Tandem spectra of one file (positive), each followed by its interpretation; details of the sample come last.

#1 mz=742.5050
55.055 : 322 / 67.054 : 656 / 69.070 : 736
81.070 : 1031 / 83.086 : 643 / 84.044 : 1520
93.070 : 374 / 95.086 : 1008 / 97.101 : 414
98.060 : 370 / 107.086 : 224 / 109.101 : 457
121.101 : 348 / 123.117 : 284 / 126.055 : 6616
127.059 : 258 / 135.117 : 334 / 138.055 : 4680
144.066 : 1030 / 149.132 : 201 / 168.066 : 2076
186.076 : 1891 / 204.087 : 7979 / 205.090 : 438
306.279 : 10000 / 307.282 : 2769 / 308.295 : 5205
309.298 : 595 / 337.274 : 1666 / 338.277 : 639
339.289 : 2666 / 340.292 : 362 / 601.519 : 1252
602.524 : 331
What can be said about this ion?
Low-mass fragments fit 168.066 C8H10NO3+, 144.066 C6H10NO3+, 138.055 C7H8NO2+, 126.055 C6H8NO2+, 95.086 C7H11+, 84.044 C4H6NO+, 83.086 C6H11+, 81.070 C6H9+, 69.070 C5H9+, 67.054 C5H7+. Commonly read as 84.044 (glutamate or glutamine fragment), though other structures fit. No confident formula. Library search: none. RT = 7.5 min

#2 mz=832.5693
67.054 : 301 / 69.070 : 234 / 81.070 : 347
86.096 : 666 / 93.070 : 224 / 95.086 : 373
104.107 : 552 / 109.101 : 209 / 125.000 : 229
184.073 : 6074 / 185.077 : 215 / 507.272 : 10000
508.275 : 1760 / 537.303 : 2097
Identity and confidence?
Low-mass fragments fit 104.107 C5H14NO+, 86.096 C5H12N+. No confident formula. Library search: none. RT = 7.7 min

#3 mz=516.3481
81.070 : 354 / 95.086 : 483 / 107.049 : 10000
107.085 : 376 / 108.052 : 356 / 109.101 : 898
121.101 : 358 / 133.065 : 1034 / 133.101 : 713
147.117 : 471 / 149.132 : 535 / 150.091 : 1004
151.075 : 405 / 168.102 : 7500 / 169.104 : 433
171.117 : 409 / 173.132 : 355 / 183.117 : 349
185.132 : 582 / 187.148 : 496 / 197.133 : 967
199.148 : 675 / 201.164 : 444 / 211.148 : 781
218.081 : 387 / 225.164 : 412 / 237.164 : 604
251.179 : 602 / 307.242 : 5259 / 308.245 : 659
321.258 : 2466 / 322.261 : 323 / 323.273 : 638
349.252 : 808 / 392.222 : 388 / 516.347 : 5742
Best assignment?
Ranked ion formulas (unconfirmed): C34H46NO3+ 0.76. Under C34H46NO3+: fragment formulas: 349.252 C25H33O+, 323.273 C24H35+, 321.258 C24H33+, 307.242 C23H31+, 251.179 C19H23+, 237.164 C18H21+, 225.164 C17H21+, 211.148 C16H19+, 201.164 C15H21+, 199.148 C15H19+, 197.133 C15H17+, 187.148 C14H19+, 185.132 C14H17+, 171.117 C13H15+, 168.102 C9H14NO2+, 151.075 C9H11O2+, 150.091 C9H12NO+, 149.132 C11H17+, 147.117 C11H15+, 133.101 C10H13+, 133.065 C9H9O+, 109.101 C8H13+, 107.049 C7H7O+, 95.086 C7H11+. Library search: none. RT = 7.7 min

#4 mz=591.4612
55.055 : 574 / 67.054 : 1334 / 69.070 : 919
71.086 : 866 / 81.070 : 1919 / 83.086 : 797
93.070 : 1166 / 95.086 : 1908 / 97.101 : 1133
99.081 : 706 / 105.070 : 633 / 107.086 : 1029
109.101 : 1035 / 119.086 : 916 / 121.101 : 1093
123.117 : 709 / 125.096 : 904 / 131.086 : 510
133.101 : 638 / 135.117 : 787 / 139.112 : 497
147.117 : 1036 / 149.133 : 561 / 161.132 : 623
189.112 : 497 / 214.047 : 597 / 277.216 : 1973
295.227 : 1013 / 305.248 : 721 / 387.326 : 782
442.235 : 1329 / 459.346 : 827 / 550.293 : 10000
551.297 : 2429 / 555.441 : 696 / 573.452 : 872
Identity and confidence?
Ion formula C36H63O6+; adduct and structure open. RT = 7.7 min.
Annotated peaks: 55.055 C4H7+ | 67.054 C5H7+ | 69.070 C5H9+ | 71.086 C5H11+ | 81.070 C6H9+ | 83.086 C6H11+ | 93.070 C7H9+ | 95.086 C7H11+ | 97.101 C7H13+ | 99.081 C6H11O+ | 105.070 C8H9+ | 107.086 C8H11+ | 109.101 C8H13+ | 119.086 C9H11+ | 123.117 C9H15+ | 125.096 C8H13O+ | 131.086 C10H11+ | 133.101 C10H13+ | 135.117 C10H15+ | 139.112 C9H15O+ | 147.117 C11H15+ | 149.133 C11H17+ | 161.132 C12H17+ | 189.112 C9H17O4+ | 277.216 C18H29O2+ | 295.227 C18H31O3+ | 305.248 C20H33O2+ | 387.326 C26H43O2+ | 459.346 C29H47O4+ | 555.441 C36H59O4+ loss of 2 H2O | 573.452 C36H61O5+ loss of H2O

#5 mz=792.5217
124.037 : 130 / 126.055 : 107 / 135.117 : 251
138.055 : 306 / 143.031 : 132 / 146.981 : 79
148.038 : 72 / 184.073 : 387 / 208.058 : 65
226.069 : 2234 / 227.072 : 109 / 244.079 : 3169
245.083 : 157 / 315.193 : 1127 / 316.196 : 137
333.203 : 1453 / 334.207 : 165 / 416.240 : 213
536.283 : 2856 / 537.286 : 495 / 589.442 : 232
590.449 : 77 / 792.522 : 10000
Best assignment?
Low-mass fragments fit 138.055 C7H8NO2+, 135.117 C10H15+. No confident formula. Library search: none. RT = 8.0 min

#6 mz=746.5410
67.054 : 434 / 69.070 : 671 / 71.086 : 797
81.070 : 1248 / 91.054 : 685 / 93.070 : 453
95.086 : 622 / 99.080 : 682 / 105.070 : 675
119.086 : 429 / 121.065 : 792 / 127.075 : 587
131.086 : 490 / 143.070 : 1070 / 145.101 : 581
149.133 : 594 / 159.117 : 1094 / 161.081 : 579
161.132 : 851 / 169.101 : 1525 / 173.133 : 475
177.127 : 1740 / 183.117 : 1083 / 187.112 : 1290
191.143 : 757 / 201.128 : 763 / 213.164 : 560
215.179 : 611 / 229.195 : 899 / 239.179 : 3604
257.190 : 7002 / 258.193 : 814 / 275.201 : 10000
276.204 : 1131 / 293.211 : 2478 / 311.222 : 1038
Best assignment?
Ranked ion formulas (unconfirmed): C40H76NO11+ 0.78. Under C40H76NO11+: assigned ions: 311.222 C18H31O4+, 293.211 C18H29O3+, 275.201 C18H27O2+, 257.190 C18H25O+, 239.179 C18H23+, 229.195 C17H25+, 215.179 C16H23+, 213.164 C16H21+, 201.128 C14H17O+, 191.143 C13H19O+, 187.112 C13H15O+, 183.117 C14H15+, 177.127 C12H17O+, 173.133 C13H17+, 169.101 C13H13+, 161.132 C12H17+, 161.081 C7H13O4+, 159.117 C12H15+, 149.133 C11H17+, 145.101 C11H13+, 143.070 C7H11O3+, 131.086 C10H11+, 127.075 C7H11O2+, 121.065 C8H9O+, 119.086 C9H11+, 105.070 C8H9+, 99.080 C6H11O+, 95.086 C7H11+, 93.070 C7H9+, 91.054 C7H7+, 81.070 C6H9+, 71.086 C5H11+, 69.070 C5H9+, 67.054 C5H7+. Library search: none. RT = 8.2 min

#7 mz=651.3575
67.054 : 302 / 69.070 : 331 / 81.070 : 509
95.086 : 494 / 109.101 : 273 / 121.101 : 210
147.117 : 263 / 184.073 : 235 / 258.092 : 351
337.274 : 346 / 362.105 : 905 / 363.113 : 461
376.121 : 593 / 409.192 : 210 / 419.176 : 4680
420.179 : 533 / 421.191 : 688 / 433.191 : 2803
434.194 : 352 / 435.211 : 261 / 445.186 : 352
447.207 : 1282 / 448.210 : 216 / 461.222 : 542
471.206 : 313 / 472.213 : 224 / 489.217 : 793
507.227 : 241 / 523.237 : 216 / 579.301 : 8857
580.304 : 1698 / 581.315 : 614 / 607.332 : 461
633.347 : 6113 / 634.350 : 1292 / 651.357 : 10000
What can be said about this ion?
Neutral losses: H2O to 633.347. Ranked ion formulas (unconfirmed): C31H55O14+ 0.88. If right, neutral C31H54O14, [M+H]+. Under C31H55O14+: fragment formulas: 633.347 C31H53O13+, 607.332 C29H51O13+, 581.315 C27H49O13+, 579.301 C27H47O13+, 489.217 C19H37O14+, 461.222 C18H37O13+, 447.207 C17H35O13+, 433.191 C16H33O13+, 421.191 C15H33O13+, 419.176 C15H31O13+, 363.113 C11H23O13+, 95.086 C7H11+, 81.070 C6H9+. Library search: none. RT = 8.3 min

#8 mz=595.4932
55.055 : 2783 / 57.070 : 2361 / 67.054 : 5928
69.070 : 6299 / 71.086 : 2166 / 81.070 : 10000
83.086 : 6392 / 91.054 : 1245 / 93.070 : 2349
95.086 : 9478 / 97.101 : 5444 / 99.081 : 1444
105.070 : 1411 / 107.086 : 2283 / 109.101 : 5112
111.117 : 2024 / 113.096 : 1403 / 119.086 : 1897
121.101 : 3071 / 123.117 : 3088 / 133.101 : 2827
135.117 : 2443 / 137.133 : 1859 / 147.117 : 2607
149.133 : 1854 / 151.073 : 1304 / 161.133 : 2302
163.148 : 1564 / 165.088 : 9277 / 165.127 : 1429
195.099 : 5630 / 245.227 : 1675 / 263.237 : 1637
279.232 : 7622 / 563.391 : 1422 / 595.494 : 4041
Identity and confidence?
C36H67O6+; most likely C36H66O6 as [M+H]+. No structure assigned. RT = 8.5 min.
Annotated peaks: 55.055 C4H7+ | 57.070 C4H9+ | 67.054 C5H7+ | 69.070 C5H9+ | 71.086 C5H11+ | 81.070 C6H9+ | 83.086 C6H11+ | 91.054 C7H7+ | 93.070 C7H9+ | 95.086 C7H11+ | 97.101 C7H13+ | 99.081 C6H11O+ | 105.070 C8H9+ | 107.086 C8H11+ | 109.101 C8H13+ | 111.117 C8H15+ | 113.096 C7H13O+ | 119.086 C9H11+ | 123.117 C9H15+ | 133.101 C10H13+ | 135.117 C10H15+ | 137.133 C10H17+ | 147.117 C11H15+ | 149.133 C11H17+ | 161.133 C12H17+ | 163.148 C12H19+ | 165.127 C11H17O+ | 245.227 C18H29+ | 263.237 C18H31O+ | 279.232 C18H31O2+ | 595.494 C36H67O6+ (precursor)

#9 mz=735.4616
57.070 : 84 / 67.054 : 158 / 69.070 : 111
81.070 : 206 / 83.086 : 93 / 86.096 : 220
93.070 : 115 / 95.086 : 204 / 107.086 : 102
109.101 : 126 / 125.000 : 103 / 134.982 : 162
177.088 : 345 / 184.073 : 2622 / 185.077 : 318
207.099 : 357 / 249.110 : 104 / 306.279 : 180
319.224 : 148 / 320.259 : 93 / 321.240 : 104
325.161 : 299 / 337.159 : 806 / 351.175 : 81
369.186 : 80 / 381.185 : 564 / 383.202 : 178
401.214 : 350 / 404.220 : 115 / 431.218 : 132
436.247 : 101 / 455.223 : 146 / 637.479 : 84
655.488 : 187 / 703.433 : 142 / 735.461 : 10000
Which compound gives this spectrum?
Low-mass fragments fit 95.086 C7H11+, 86.096 C5H12N+, 81.070 C6H9+, 67.054 C5H7+. No confident formula. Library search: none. RT = 8.7 min

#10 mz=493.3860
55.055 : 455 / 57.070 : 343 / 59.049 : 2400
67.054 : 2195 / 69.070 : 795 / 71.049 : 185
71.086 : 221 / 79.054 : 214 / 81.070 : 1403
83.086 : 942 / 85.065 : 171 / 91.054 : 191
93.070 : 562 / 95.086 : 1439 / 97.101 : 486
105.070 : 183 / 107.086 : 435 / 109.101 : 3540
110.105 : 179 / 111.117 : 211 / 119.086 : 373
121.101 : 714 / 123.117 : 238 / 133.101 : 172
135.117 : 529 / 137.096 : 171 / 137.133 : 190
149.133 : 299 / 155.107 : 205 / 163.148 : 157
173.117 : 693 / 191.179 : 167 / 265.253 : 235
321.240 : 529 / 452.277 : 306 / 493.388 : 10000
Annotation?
Low-mass fragments fit 173.117 C9H17O3+, 155.107 C9H15O2+, 149.133 C11H17+, 137.133 C10H17+, 135.117 C10H15+, 123.117 C9H15+, 119.086 C9H11+, 111.117 C8H15+, 109.101 C8H13+, 107.086 C8H11+, 105.070 C8H9+, 97.101 C7H13+, 95.086 C7H11+, 93.070 C7H9+, 91.054 C7H7+, 83.086 C6H11+, 81.070 C6H9+, 79.054 C6H7+, 71.086 C5H11+, 71.049 C4H7O+, 69.070 C5H9+, 67.054 C5H7+, 59.049 C3H7O+, 57.070 C4H9+, 55.055 C4H7+. Ranked ion formulas (unconfirmed): C28H54NaO5+ 0.11. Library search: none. RT = 9.1 min

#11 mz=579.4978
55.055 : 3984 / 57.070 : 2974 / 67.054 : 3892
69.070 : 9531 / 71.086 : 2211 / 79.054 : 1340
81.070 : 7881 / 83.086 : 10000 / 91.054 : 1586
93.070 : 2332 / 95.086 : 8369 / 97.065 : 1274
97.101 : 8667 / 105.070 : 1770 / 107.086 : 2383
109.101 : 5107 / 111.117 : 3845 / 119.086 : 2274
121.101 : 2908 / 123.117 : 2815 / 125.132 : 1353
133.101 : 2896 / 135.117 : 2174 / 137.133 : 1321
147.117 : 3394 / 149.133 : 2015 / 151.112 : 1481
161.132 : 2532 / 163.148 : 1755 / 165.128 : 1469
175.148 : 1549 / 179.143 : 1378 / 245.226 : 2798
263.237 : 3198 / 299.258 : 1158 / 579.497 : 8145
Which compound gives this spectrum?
Ranked ion formulas (unconfirmed): C36H67O5+ 0.90. Under C36H67O5+: peaks explained: 299.258 C18H35O3+, 263.237 C18H31O+, 245.226 C18H29+, 179.143 C12H19O+, 175.148 C13H19+, 165.128 C11H17O+, 163.148 C12H19+, 161.132 C12H17+, 151.112 C10H15O+, 149.133 C11H17+, 147.117 C11H15+, 137.133 C10H17+, 135.117 C10H15+, 133.101 C10H13+, 125.132 C9H17+, 123.117 C9H15+, 119.086 C9H11+, 111.117 C8H15+, 109.101 C8H13+, 107.086 C8H11+, 105.070 C8H9+, 97.101 C7H13+, 97.065 C6H9O+, 95.086 C7H11+, 93.070 C7H9+, 91.054 C7H7+, 83.086 C6H11+, 81.070 C6H9+, 79.054 C6H7+, 71.086 C5H11+, 69.070 C5H9+, 67.054 C5H7+, 57.070 C4H9+, 55.055 C4H7+. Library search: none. RT = 9.2 min

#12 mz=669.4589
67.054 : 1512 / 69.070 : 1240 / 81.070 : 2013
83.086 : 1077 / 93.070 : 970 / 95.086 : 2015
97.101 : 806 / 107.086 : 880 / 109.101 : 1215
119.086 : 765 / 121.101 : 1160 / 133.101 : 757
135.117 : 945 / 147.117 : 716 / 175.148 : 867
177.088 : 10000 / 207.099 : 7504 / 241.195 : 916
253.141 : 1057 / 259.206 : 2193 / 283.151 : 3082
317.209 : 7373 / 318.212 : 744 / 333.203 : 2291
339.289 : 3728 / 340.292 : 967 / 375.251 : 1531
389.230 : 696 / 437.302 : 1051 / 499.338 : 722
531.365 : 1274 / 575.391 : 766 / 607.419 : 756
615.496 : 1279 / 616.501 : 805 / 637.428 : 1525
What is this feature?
Low-mass fragments fit 147.117 C11H15+, 135.117 C10H15+, 133.101 C10H13+, 119.086 C9H11+, 109.101 C8H13+, 107.086 C8H11+, 97.101 C7H13+, 95.086 C7H11+, 93.070 C7H9+, 83.086 C6H11+, 81.070 C6H9+, 69.070 C5H9+, 67.054 C5H7+. No confident formula. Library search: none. RT = 9.3 min

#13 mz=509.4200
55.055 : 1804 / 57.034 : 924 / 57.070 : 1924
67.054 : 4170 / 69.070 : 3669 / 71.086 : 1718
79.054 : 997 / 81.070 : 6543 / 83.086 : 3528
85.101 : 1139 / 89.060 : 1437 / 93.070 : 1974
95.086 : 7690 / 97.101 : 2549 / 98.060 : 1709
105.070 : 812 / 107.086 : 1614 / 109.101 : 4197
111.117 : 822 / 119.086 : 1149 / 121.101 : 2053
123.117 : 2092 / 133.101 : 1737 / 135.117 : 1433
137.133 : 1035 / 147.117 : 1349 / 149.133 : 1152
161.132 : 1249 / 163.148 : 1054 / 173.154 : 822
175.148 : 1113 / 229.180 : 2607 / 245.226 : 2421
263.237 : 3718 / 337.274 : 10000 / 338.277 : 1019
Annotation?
Tentative composition C31H57O5+. RT = 9.5 min.
Annotated peaks: 55.055 C4H7+ | 57.034 C3H5O+ | 57.070 C4H9+ | 67.054 C5H7+ | 69.070 C5H9+ | 71.086 C5H11+ | 79.054 C6H7+ | 81.070 C6H9+ | 83.086 C6H11+ | 85.101 C6H13+ | 93.070 C7H9+ | 95.086 C7H11+ | 97.101 C7H13+ | 105.070 C8H9+ | 107.086 C8H11+ | 109.101 C8H13+ | 111.117 C8H15+ | 119.086 C9H11+ | 123.117 C9H15+ | 133.101 C10H13+ | 135.117 C10H15+ | 137.133 C10H17+ | 147.117 C11H15+ | 149.133 C11H17+ | 161.132 C12H17+ | 163.148 C12H19+ | 173.154 C10H21O2+ | 175.148 C13H19+ | 229.180 C13H25O3+ | 245.226 C18H29+ | 263.237 C18H31O+ | 337.274 C21H37O3+

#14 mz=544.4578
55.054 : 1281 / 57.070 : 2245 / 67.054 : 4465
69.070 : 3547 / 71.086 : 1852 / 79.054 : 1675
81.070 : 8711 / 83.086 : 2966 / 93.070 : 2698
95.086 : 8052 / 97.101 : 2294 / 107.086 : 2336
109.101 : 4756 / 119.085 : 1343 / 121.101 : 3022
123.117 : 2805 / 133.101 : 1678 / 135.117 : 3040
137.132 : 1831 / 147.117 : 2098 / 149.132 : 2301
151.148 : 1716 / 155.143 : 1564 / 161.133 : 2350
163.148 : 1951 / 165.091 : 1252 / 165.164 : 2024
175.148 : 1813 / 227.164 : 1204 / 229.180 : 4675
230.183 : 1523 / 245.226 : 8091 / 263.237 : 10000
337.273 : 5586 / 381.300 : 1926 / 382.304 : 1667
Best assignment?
Tentative composition C31H62NO6+. Another ion of the same compound would help confirm this. RT = 9.6 min.
Annotated peaks: 55.054 C4H7+ | 57.070 C4H9+ | 67.054 C5H7+ | 69.070 C5H9+ | 71.086 C5H11+ | 79.054 C6H7+ | 81.070 C6H9+ | 83.086 C6H11+ | 93.070 C7H9+ | 95.086 C7H11+ | 97.101 C7H13+ | 107.086 C8H11+ | 109.101 C8H13+ | 119.085 C9H11+ | 123.117 C9H15+ | 133.101 C10H13+ | 135.117 C10H15+ | 137.132 C10H17+ | 147.117 C11H15+ | 149.132 C11H17+ | 151.148 C11H19+ | 155.143 C10H19O+ | 161.133 C12H17+ | 163.148 C12H19+ | 165.091 C10H13O2+ | 165.164 C12H21+ | 175.148 C13H19+ | 227.164 C13H23O3+ | 229.180 C13H25O3+ | 245.226 C18H29+ | 263.237 C18H31O+

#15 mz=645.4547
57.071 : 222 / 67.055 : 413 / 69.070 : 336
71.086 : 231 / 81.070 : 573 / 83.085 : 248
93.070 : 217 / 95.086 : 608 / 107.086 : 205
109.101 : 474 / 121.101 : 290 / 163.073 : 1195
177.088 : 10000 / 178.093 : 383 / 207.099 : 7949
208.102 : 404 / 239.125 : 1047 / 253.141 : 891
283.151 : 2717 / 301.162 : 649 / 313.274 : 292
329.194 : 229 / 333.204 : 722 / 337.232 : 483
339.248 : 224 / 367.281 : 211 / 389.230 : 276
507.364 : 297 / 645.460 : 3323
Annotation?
Low-mass fragments fit 95.086 C7H11+, 81.070 C6H9+. No confident formula. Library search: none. RT = 9.6 min

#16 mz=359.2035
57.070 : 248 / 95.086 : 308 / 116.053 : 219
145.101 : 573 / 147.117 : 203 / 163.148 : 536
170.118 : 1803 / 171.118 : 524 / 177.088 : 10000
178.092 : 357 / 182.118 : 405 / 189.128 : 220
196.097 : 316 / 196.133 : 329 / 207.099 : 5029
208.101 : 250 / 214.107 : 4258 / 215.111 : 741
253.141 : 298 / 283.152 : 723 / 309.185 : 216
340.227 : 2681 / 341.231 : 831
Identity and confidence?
Low-mass fragments fit 170.118 C9H16NO2+, 163.148 C12H19+, 145.101 C11H13+. No confident formula. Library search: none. RT = 9.6 min

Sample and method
Species: Alternaria
MS platform: Q Exactive
Sample: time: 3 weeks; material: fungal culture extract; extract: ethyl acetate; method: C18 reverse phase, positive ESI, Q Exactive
Data set: Chemical and Genetic Fungal Diversity
Accession: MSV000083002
